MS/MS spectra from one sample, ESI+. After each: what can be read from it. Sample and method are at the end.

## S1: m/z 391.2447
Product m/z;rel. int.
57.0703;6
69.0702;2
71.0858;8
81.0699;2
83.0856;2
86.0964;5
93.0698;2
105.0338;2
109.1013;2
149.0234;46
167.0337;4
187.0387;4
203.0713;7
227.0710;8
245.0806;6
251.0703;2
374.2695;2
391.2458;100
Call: By mass alone: 86.0964 C5H12N+, 71.0858 C5H11+, 57.0703 C4H9+. RT 563 s.

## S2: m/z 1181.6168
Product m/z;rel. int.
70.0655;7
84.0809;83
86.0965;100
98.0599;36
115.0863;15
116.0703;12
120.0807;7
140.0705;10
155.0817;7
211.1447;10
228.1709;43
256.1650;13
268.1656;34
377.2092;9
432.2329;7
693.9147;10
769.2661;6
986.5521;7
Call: By mass alone: 155.0817 C7H11N2O2+, 120.0807 C8H10N+, 116.0703 C5H10NO2+, 115.0863 C5H11N2O+, 86.0965 C5H12N+, 84.0809 C5H10N+, 70.0655 C4H8N+. RT 564 s.

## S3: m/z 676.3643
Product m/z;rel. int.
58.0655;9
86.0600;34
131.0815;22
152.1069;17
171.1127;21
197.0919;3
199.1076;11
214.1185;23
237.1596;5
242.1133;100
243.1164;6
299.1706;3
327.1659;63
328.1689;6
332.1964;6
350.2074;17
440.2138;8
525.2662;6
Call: By mass alone: 131.0815 C5H11N2O2+, 86.0600 C4H8NO+, 58.0655 C3H8N+. RT 571 s.

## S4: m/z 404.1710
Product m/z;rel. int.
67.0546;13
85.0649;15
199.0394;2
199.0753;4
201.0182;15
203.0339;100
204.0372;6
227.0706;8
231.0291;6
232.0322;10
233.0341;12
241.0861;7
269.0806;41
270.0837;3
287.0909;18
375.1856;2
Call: Tentatively CC=C(C)C(=O)OC(COc1c2occc2cc2ccc(=O)oc12)C(C)(C)O or a related isomer (C21H22O7, [M+NH4]+). Class: Coumarins and derivatives. RT 574 s.
Peaks:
67.0546 = C5H7+
85.0649 = C5H9O+
199.0753 = C13H11O2+
203.0339 = C11H7O4+
227.0706 = C14H11O3+ (loss of C7H15NO4)
231.0291 = C12H7O5+ (loss of C9H19NO2)
241.0861 = C15H13O3+ (loss of C6H13NO4)
269.0806 = C16H13O4+ (loss of C5H13NO3)
287.0909 = C16H15O5+ (loss of C5H11NO2)

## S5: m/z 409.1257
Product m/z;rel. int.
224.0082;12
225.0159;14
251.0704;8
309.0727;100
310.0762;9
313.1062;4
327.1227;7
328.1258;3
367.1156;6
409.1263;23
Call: Likely CC=C(C)C(=O)OC(COc1c2occc2cc2ccc(=O)oc12)C(C)(C)O or a close isomer (C21H22O7, [M+Na]+). Class: Coumarins and derivatives. RT 576 s.
Peaks:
225.0159 = C11H6NaO4+ (loss of C10H16O3)
251.0704 = C16H11O3+ (loss of C5H11NaO4)
309.0727 = C16H14NaO5+ (loss of C5H8O2)
327.1227 = C19H19O5+ (loss of C2H3NaO2)
367.1156 = C19H20NaO6+ (loss of C2H2O)
409.1263 = C21H22NaO7+ precursor
Chance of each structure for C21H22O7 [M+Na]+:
CC=C(C)C(=O)OC(COc1c2occc2cc2ccc(=O)oc12)C(C)(C)O (0.14)
CC=C(C)C(=O)OC(C)(C)C(O)COc1c2occc2cc2ccc(=O)oc12 (0.06)
not listed (0.80)

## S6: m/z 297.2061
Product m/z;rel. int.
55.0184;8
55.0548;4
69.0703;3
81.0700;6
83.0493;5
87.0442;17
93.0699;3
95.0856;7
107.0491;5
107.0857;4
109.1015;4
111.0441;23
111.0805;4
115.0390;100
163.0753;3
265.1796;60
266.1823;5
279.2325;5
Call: Tentative composition C17H29O4+. RT 581 s.
Peaks:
55.0184 = C3H3O+
81.0700 = C6H9+
83.0493 = C5H7O+
87.0442 = C4H7O2+
95.0856 = C7H11+
107.0491 = C7H7O+ (loss of C10H22O3)
111.0441 = C6H7O2+ (loss of C11H22O2)
115.0390 = C5H7O3+ (loss of C12H22O)
265.1796 = C16H25O3+ (loss of CH4O)

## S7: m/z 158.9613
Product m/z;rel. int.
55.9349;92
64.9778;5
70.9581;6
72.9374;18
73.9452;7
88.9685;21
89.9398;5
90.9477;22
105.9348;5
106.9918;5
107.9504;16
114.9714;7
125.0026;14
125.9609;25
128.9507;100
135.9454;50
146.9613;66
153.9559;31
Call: Likely inorganic or metal-containing ion. RT 567 s.

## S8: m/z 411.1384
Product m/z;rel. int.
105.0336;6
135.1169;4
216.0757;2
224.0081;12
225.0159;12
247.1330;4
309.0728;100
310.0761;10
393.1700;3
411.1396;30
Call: Likely formula C21H24O7 ([M+Na]+, ion C21H24NaO7+). This scan alone may not settle the call. RT 585 s.
Peaks:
105.0336 = C7H5O+
135.1169 = C10H15+
225.0159 = C11H6NaO4+ (loss of C10H18O3)
309.0728 = C16H14NaO5+ (loss of C5H10O2)
411.1396 = C21H24NaO7+ precursor

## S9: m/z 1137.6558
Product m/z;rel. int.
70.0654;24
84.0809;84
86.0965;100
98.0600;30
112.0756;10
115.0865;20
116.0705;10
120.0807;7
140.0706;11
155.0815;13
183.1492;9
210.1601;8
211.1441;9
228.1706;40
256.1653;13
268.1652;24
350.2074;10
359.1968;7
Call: Tentatively CCC(C)C1NC(=O)C(CCC(N)=O)N(C)C(=O)C(C(C)C)N(C)C(=O)CNC(=O)C2CCCN2C(=O)C(Cc2ccccc2)NC(=O)C(C(C)CC)OC(=O)C(CCC(=O)O)N(C)C(=O)C(C(C)C)NC(=O)C2CCCCN2C1=O or a related isomer (C57H88N10O14, [M+H]+). RT 562 s.
Peaks:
70.0654 = C4H8N+
84.0809 = C5H10N+
86.0965 = C5H12N+
98.0600 = C5H8NO+
112.0756 = C6H10NO+
115.0865 = C5H11N2O+
116.0705 = C5H10NO2+
120.0807 = C8H10N+
140.0706 = C7H10NO2+
155.0815 = C7H11N2O2+
183.1492 = C10H19N2O+
210.1601 = C11H20N3O+
211.1441 = C11H19N2O2+
228.1706 = C11H22N3O2+
256.1653 = C12H22N3O3+
268.1652 = C13H22N3O3+
Chance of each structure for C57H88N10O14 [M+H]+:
CCC(C)C1NC(=O)C(CCC(N)=O)N(C)C(=O)C(C(C)C)N(C)C(=O)CNC(=O)C2CCCN2C(=O)C(Cc2ccccc2)NC(=O)C(C(C)CC)OC(=O)C(CCC(=O)O)N(C)C(=O)C(C(C)C)NC(=O)C2CCCCN2C1=O (0.63)
not listed (0.37)

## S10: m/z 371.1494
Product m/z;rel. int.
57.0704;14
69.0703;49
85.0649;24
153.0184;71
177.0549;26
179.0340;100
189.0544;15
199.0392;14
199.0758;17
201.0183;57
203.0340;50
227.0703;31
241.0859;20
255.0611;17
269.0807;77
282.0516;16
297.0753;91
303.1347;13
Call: Likely COc1cc(C2CC(=O)c3c(O)cc(O)cc3O2)cc(CC=C(C)C)c1O or a close isomer (C21H22O6, [M+H]+). Class: Flavonoids. RT 587 s.
Peaks:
57.0704 = C4H9+
69.0703 = C5H9+
85.0649 = C5H9O+
153.0184 = C7H5O4+
177.0549 = C10H9O3+ (loss of C11H14O3)
179.0340 = C9H7O4+ (loss of C12H16O2)
189.0544 = C11H9O3+ (loss of C10H14O3)
199.0392 = C12H7O3+ (loss of C9H16O3)
199.0758 = C13H11O2+ (loss of C8H12O4)
203.0340 = C11H7O4+ (loss of C10H16O2)
227.0703 = C14H11O3+ (loss of C7H12O3)
241.0859 = C15H13O3+ (loss of C6H10O3)
269.0807 = C16H13O4+ (loss of C5H10O2)
282.0516 = C16H10O5+•
297.0753 = C17H13O5+ (loss of C4H10O)
Chance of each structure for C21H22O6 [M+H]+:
COc1cc(C2CC(=O)c3c(O)cc(O)cc3O2)cc(CC=C(C)C)c1O (0.40)
SBMET, COc1c(O)cc(C2CC(=O)c3c(O)cc(O)cc3O2)cc1CC=C(C)C (0.18)
not listed (0.42)

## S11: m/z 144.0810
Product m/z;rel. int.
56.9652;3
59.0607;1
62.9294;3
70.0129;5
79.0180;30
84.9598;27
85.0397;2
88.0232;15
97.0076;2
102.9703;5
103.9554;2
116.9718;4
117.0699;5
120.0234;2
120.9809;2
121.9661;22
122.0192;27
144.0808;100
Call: Losses from the precursor: HCN to 117.0699. By mass alone: 117.0699 C9H9+. RT 567 s.

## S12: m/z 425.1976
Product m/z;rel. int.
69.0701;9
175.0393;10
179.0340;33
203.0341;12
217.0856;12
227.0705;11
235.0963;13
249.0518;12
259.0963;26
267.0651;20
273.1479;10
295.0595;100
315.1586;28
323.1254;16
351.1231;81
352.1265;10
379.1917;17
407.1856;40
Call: Losses from the precursor: CH2O2 to 379.1917. Candidate ion formulas, none certain: C25H29O6+ 0.79. Under C25H29O6+: fragment formulas: 407.1856 C25H27O5+, 379.1917 C24H27O4+, 351.1231 C21H19O5+, 315.1586 C19H23O4+, 295.0595 C17H11O5+, 273.1479 C17H21O3+, 267.0651 C16H11O4+, 259.0963 C15H15O4+, 235.0963 C13H15O4+, 227.0705 C14H11O3+, 217.0856 C13H13O3+, 203.0341 C11H7O4+, 179.0340 C9H7O4+, 175.0393 C10H7O3+, 69.0701 C5H9+. RT 570 s.

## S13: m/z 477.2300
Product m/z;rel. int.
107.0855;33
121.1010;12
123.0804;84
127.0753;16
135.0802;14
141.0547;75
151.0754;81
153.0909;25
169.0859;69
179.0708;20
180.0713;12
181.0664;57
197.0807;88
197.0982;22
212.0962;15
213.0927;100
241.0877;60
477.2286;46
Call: By mass alone: 121.1010 C9H13+, 107.0855 C8H11+. RT 561 s.

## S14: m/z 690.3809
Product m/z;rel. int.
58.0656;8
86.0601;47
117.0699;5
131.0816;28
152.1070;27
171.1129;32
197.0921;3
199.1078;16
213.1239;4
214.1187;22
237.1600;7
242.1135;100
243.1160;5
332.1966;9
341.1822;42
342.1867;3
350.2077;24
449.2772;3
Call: By mass alone: 131.0816 C5H11N2O2+, 117.0699 C9H9+, 86.0601 C4H8NO+, 58.0656 C3H8N+. RT 585 s.

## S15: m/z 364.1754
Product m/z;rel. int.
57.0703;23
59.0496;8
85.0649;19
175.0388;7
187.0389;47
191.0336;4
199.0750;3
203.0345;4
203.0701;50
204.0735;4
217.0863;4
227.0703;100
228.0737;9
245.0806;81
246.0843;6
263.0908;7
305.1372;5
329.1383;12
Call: Likely formula C19H22O6 ([M+NH4]+, ion C19H26NO6+). Class: Coumarins and derivatives. RT 563 s.
Peaks:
57.0703 = C4H9+
59.0496 = C3H7O+
85.0649 = C5H9O+
175.0388 = C10H7O3+ (loss of C9H19NO3)
187.0389 = C11H7O3+ (loss of C8H19NO3)
203.0701 = C12H11O3+ (loss of C7H15NO3)
245.0806 = C14H13O4+ (loss of C5H13NO2)
263.0908 = C14H15O5+ (loss of C5H11NO)
305.1372 = C17H21O5+ (loss of C2H5NO)
329.1383 = C19H21O5+ (loss of H2O + NH3)
Chance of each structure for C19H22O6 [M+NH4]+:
CC(C)CC(=O)OC1C(O)c2c(ccc3ccc(=O)oc23)OC1(C)C (0.48)
CC(C)CC(=O)OC1c2c(ccc3ccc(=O)oc23)OC(C)(C)C1O (0.09)
not listed (0.43)

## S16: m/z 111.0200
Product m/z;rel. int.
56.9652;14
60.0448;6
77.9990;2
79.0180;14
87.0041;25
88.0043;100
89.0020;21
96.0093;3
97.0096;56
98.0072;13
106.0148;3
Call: Unassigned. RT 565 s.

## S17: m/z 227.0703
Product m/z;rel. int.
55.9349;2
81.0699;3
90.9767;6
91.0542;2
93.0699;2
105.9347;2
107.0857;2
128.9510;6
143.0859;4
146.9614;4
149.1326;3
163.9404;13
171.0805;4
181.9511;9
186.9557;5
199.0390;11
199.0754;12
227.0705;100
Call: Tentative composition C14H11O3+. RT 587 s.

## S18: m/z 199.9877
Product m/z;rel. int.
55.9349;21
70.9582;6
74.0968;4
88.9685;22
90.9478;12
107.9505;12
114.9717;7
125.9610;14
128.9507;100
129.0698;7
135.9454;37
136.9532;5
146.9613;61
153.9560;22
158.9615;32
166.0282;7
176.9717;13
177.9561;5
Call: Likely inorganic or metal-containing ion. RT 584 s.

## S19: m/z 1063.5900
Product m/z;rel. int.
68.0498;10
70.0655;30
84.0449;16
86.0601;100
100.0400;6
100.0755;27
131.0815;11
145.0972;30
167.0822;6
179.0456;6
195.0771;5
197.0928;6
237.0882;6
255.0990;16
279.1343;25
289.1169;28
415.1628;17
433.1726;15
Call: Likely formula C51H82N8O16 ([M+H]+, ion C51H83N8O16+). Class: Carboxylic acids and derivatives. RT 566 s.
Peaks:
68.0498 = C4H6N+
70.0655 = C4H8N+
84.0449 = C4H6NO+
86.0601 = C4H8NO+
100.0400 = C4H6NO2+
100.0755 = C5H10NO+
131.0815 = C5H11N2O2+
145.0972 = C6H13N2O2+
167.0822 = C8H11N2O2+
179.0456 = C8H7N2O3+
195.0771 = C9H11N2O3+
197.0928 = C9H13N2O3+
Chance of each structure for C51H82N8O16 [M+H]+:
Pneumocandin A1, CCC(C)CC(C)CCCCCCCCC(=O)NC1CC(O)C(O)NC(=O)C2C(O)C(C)CN2C(=O)C(C(O)CC(N)=O)NC(=O)C(CC(O)c2ccc(O)cc2)NC(=O)C2CC(O)CN2C(=O)C(C(C)O)NC1=O (0.21)
CCC(C)CC(C)CCCCCCCCC(=O)NC1CC(O)C(O)N=C(O)C2C(O)C(C)CN2C(=O)C(C(O)CC(N)=O)N=C(O)C(C(O)Cc2ccc(O)cc2)N=C(O)C2CC(O)CN2C(=O)C(C(C)O)N=C1O (in silico) (0.04)
not listed (0.75)

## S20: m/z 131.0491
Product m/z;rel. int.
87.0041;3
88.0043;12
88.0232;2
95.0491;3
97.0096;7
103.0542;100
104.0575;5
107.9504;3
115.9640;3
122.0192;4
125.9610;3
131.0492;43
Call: Likely Cinnamic acid, O=C(O)C=Cc1ccccc1 (C9H8O2, [M+H-H2O]+). RT 588 s.
Peaks:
103.0542 = C8H7+ (loss of CO)
131.0492 = C9H7O+ precursor
Chance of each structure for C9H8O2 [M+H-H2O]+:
Cinnamic acid, O=C(O)C=Cc1ccccc1 (0.74)
not listed (0.26)

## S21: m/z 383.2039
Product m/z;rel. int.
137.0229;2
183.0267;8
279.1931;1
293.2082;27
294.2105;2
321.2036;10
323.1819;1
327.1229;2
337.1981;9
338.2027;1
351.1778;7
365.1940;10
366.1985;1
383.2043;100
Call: Tentatively CCCCCCCCCCC(C(=O)O)C(O)(CCC(=O)OC)C(=O)O or a related isomer (C18H32O7, [M+Na]+). Class: Carboxylic acids and derivatives. RT 579 s.
Peaks:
137.0229 = C7H5O3+
183.0267 = C6H8NaO5+
279.1931 = C15H28NaO3+ (loss of C3H4O4)
293.2082 = C16H30NaO3+ (loss of C2H2O4)
321.2036 = C17H30NaO4+ (loss of CH2O3)
323.1819 = C16H28NaO5+ (loss of C2H4O2)
337.1981 = C17H30NaO5+ (loss of CH2O2)
351.1778 = C17H28NaO6+ (loss of CH4O)
365.1940 = C18H30NaO6+ (loss of H2O)
383.2043 = C18H32NaO7+ precursor
Chance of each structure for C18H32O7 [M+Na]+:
CCCCCCCCCCC(C(=O)O)C(O)(CCC(=O)OC)C(=O)O (0.29)
2-(6-ethoxycarbonylundecan-6-yl)-2-hydroxybutanedioic acid, CCCCCC(CCCCC)(C(=O)OCC)C(O)(CC(=O)O)C(=O)O (0.06)
3,5-diethyl-4-hydroxyundecane-2,3,4-tricarboxylic acid, CCCCCCC(CC)(C(=O)O)C(O)(C(=O)O)C(CC)(CC)C(=O)O (0.03)
not listed (0.62)

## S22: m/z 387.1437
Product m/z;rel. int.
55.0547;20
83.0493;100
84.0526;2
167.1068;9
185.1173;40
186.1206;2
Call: Likely formula C21H22O7 ([M+H]+, ion C21H23O7+). Class: Coumarins and derivatives. RT 564 s.
Peaks:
55.0547 = C4H7+
83.0493 = C5H7O+
167.1068 = C10H15O2+
185.1173 = C10H17O3+
Chance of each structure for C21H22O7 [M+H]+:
CC=C(C)C(=O)OC(COc1c2ccoc2cc2oc(=O)ccc12)C(C)(C)O (0.29)
CC=C(C)C(=O)OC(C)(C)C(O)COc1c2ccoc2cc2oc(=O)ccc12 (in silico) (0.03)
not listed (0.68)

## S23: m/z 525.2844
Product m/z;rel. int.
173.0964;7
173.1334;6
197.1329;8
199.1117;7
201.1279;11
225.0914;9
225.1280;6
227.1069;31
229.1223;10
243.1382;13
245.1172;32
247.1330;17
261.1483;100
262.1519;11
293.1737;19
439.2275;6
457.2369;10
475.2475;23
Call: Tentative composition C31H41O7+. RT 580 s.
Peaks:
173.0964 = C12H13O+
173.1334 = C13H17+
197.1329 = C15H17+
199.1117 = C14H15O+
201.1279 = C14H17O+
225.0914 = C15H13O2+
225.1280 = C16H17O+
227.1069 = C15H15O2+
229.1223 = C15H17O2+
243.1382 = C16H19O2+
245.1172 = C15H17O3+
247.1330 = C15H19O3+
261.1483 = C16H21O3+
293.1737 = C17H25O4+
439.2275 = C30H31O3+ (loss of CH10O4)
457.2369 = C30H33O4+ (loss of CH8O3)
475.2475 = C30H35O5+ (loss of CH6O2)
Chance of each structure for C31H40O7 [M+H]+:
COC1(C)C2=C(CC(C)(CO)C2)C(=O)C2(CCc3c(CCO)c(C)c4c(c3O2)CC(C)(C(=O)O)C4)C12CC2 (in silico) (0.18)
not listed (0.82)

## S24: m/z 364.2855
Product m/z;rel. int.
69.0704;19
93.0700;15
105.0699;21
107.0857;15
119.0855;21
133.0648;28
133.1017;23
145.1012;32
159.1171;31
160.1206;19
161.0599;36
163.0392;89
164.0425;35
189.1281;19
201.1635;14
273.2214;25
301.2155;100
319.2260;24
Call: Tentative composition C22H38NO3+. RT 574 s.
Peaks:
69.0704 = C5H9+
93.0700 = C7H9+
105.0699 = C8H9+
107.0857 = C8H11+
119.0855 = C9H11+
133.0648 = C9H9O+
133.1017 = C10H13+
145.1012 = C11H13+
159.1171 = C12H15+
161.0599 = C10H9O2+
163.0392 = C9H7O3+
189.1281 = C13H17O+ (loss of C9H21NO2)
201.1635 = C15H21+ (loss of C7H17NO3)
273.2214 = C19H29O+ (loss of C3H9NO2)
301.2155 = C20H29O2+ (loss of C2H9NO)
319.2260 = C20H31O3+ (loss of C2H7N)

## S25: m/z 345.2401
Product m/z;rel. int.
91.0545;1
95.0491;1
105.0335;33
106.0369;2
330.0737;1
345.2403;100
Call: Likely formula C20H34O3 ([M+Na]+, ion C20H34NaO3+). Another ion of the same compound would help confirm this. RT 588 s.
Peaks:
105.0335 = C7H5O+
345.2403 = C20H34NaO3+ precursor

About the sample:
Instrument: Q-Exactive plus
Sample: method: MS1 resolution 17K, TOP8; material: NIH standard mixture; run type: standard; dose: concentration level 1
Project: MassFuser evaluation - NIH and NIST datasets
